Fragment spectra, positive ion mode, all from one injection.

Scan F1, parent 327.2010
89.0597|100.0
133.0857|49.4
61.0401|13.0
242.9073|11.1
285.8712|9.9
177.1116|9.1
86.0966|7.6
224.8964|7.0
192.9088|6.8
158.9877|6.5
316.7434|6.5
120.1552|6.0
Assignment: Tentatively heptaethylene glycol, OCCOCCOCCOCCOCCOCCOCCO (C14H30O8, [M+H]+). The call may need more than this one scan. Retention time: 0.2 min.
Chance of each structure for C14H30O8 [M+H]+: heptaethylene glycol, OCCOCCOCCOCCOCCOCCOCCO 0.61; not listed 0.39

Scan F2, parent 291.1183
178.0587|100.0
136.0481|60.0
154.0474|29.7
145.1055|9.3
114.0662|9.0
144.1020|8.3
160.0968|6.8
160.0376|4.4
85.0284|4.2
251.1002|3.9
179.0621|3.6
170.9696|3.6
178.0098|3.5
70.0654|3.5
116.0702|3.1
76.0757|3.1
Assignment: Best ion formula, uncertain: C11H19N2O7+. This ion alone may not settle the call. Retention time: 0.3 min.

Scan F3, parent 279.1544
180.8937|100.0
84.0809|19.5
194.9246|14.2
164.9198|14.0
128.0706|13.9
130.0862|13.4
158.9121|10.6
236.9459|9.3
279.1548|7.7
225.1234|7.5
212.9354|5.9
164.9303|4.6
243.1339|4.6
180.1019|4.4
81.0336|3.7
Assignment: Best ion formula, uncertain: C11H23N2O6+. This ion alone may not settle the call. Some main peaks are unassigned, so the spectrum may be mixed. Retention time: 0.2 min.

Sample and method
Organism or sample type: Homo sapiens
Acquired on: Q Exactive
Preparation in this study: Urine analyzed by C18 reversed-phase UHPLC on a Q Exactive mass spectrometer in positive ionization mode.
Sample metadata: method: C18 RP-UHPLC positive mode, Q Exactive; clinical group: healthy; material: urine
Data set: SEED Grants - - Urine
Repository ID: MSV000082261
